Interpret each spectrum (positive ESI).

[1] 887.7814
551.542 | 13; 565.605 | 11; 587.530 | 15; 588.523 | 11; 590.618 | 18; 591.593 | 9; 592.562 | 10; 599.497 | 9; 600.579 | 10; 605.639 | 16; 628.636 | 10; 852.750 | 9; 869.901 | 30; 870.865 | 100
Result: The ion is C55H103N2O6+. Another ion of the same compound would help confirm this. Retention time: 27.3 min.

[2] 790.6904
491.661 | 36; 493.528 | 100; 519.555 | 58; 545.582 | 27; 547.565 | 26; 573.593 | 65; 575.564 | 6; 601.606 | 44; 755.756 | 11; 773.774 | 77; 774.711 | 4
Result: The ion is C49H92NO6+. A better scan would help confirm this. Retention time: 26.1 min.

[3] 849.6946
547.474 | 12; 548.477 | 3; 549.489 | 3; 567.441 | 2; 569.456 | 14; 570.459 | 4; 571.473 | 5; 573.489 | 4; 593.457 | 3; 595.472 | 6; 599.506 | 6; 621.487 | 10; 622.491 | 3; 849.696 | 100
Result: Best ion formula, uncertain: C53H94NaO6+. Retention time: 26.8 min.
Peaks:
  849.696 precursor
  621.487 C39H66NaO4+
  599.506 C39H67O4+
  593.457 C37H62NaO4+
  573.489 C37H65O4+
  549.489 C35H65O4+
  547.474 C35H63O4+

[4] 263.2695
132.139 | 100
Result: Best ion formula, uncertain: C14H35N2O2+. Confidence 0.74. Retention time: 25.8 min.
Peaks:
  132.139 C7H18NO+ (C7H17NO lost)

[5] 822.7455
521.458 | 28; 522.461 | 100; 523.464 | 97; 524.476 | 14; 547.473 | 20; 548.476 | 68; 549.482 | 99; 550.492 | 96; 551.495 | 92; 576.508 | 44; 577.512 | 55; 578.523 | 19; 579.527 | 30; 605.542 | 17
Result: Best ion formula, uncertain: C51H98NO6+. The selected precursor is its M+2 isotope peak. Retention time: 27.2 min.

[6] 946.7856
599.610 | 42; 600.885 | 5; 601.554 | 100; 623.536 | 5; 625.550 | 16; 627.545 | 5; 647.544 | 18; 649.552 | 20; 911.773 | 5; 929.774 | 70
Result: Best ion formula, uncertain: C61H104NO6+. Retention time: 27.0 min.

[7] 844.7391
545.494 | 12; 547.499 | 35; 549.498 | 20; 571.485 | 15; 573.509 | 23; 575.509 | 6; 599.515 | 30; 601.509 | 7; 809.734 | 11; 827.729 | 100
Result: The ion is C53H98NO6+. A better scan would help confirm this. Retention time: 26.9 min.

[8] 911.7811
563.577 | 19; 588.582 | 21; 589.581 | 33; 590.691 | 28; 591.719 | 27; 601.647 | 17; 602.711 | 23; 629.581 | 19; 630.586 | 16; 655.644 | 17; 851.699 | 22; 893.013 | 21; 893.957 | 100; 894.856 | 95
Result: Best ion formula, uncertain: C57H103N2O6+. Another ion of the same compound would help confirm this. Retention time: 27.1 min.

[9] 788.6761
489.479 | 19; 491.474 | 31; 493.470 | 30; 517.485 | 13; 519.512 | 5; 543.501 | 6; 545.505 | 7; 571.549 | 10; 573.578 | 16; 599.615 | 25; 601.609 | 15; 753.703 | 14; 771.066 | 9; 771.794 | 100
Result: The ion is C49H90NO6+. A better scan would help confirm this. Retention time: 25.7 min.

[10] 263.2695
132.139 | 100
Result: Best ion formula, uncertain: C14H35N2O2+. Confidence 0.74. Retention time: 26.2 min.
Peaks:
  132.139 C7H18NO+ (C7H17NO lost)

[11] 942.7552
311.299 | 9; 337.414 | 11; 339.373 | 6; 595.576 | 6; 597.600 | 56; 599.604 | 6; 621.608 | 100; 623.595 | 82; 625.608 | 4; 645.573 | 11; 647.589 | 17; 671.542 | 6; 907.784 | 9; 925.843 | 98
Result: Best ion formula, uncertain: C61H100NO6+. Retention time: 26.3 min.

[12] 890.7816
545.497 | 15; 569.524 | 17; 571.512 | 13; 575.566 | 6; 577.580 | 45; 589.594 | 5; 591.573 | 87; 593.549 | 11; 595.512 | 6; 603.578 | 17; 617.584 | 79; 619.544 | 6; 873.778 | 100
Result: Best ion formula, uncertain: C55H104NO7+. Class: Glycerolipids. A better scan would help confirm this. Confidence 0.90. Retention time: 25.9 min.
Peaks:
  873.778 C55H103NO6+•
  593.549 C38H73O4+
  591.573 C39H75O3+
  589.594 C40H77O2+

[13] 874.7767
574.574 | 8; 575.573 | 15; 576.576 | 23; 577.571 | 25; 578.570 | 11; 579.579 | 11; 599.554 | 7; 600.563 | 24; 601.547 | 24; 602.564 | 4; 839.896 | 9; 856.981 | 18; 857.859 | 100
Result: Best ion formula, uncertain: C55H102NO6+. The selected precursor is its M+2 isotope peak. Retention time: 27.4 min.

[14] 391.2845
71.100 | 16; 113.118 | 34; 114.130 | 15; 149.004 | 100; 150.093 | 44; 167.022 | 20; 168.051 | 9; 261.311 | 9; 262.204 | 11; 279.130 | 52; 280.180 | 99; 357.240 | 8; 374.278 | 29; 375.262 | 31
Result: The ion is C24H39O4+. A better scan would help confirm this. Much of the strong signal is not assigned to this ion. Retention time: 26.1 min.

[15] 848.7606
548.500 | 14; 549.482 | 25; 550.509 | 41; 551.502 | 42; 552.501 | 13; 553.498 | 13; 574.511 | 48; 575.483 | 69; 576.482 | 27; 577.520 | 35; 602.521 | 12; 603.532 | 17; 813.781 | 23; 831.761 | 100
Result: The ion is C53H100NO6+. The selected precursor is its M+2 isotope peak. Retention time: 27.4 min.

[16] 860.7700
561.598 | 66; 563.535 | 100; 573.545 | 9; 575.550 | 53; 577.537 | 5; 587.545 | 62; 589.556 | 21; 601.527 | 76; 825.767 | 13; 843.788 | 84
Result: The ion is C54H102NO6+. Retention time: 27.5 min.

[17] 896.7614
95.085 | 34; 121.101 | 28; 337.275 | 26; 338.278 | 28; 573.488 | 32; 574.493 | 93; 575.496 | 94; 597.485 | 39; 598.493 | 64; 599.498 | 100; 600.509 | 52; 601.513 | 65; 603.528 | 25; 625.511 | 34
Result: The ion is C57H100NO6+. The selected precursor is its M+2 isotope peak. Retention time: 26.7 min.

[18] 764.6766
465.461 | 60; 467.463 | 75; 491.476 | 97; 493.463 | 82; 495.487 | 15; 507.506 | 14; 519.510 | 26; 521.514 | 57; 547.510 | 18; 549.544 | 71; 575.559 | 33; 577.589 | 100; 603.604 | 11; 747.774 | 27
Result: Best ion formula, uncertain: C47H90NO6+. Retention time: 26.3 min.

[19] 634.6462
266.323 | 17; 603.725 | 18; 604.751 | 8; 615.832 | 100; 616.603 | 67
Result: Reads as inorganic or metal-containing ion. Confidence 0.65. Retention time: 25.3 min.

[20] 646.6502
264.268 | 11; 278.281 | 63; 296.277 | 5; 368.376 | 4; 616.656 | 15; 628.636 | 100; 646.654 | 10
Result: The ion is C43H84NO2+. A better scan would help confirm this. Retention time: 25.6 min.

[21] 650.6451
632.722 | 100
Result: The ion is C42H84NO3+. A better scan would help confirm this. Much of the strong signal is not assigned to this ion. Retention time: 25.3 min.

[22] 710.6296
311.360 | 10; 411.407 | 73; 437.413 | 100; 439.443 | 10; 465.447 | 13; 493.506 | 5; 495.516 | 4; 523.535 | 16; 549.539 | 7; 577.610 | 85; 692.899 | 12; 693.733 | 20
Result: The ion is C43H84NO6+. A better scan would help confirm this. Retention time: 25.5 min.

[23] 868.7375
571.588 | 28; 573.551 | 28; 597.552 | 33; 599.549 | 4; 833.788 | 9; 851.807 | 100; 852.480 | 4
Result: Best ion formula, uncertain: C55H98NO6+. A better scan would help confirm this. Much of the strong signal is not assigned to this ion. Retention time: 26.4 min.

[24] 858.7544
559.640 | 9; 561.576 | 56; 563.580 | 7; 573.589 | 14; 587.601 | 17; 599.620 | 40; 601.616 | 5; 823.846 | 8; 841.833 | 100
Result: Best ion formula, uncertain: C54H100NO6+. Much of the strong signal is not assigned to this ion. Retention time: 27.1 min.

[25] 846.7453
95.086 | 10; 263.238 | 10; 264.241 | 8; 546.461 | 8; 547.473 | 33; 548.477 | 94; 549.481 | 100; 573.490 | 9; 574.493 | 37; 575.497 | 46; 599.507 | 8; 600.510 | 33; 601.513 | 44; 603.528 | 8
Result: The ion is C53H98NO6+. The selected precursor is its M+2 isotope peak. Retention time: 26.8 min.

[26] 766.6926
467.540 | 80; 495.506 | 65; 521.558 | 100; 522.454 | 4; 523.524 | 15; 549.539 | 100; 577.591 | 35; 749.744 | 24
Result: Best ion formula, uncertain: C47H92NO6+. Retention time: 26.6 min.

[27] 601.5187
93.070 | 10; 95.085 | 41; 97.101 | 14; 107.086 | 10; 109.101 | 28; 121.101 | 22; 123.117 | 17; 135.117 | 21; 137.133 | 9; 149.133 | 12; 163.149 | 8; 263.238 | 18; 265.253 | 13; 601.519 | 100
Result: Best ion formula, uncertain: C39H69O4+. Confidence 0.85. Retention time: 27.4 min.
Peaks:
  601.519 precursor
  265.253 C18H33O+
  263.238 C18H31O+
  163.149 C12H19+
  149.133 C11H17+
  137.133 C10H17+
  135.117 C10H15+
  123.117 C9H15+
  121.101 C9H13+
  109.101 C8H13+
  107.086 C8H11+
  97.101 C7H13+
  95.085 C7H11+
  93.070 C7H9+

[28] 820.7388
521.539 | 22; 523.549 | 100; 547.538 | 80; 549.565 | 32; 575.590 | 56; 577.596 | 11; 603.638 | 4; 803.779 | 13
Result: The ion is C51H98NO6+. A better scan would help confirm this. Retention time: 27.3 min.

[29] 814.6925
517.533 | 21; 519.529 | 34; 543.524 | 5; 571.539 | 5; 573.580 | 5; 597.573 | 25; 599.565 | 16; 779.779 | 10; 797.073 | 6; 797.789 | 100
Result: The ion is C51H92NO6+. A better scan would help confirm this. Much of the strong signal is not assigned to this ion. Retention time: 25.8 min.

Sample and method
MS platform: LTQ Velos ETD
Sample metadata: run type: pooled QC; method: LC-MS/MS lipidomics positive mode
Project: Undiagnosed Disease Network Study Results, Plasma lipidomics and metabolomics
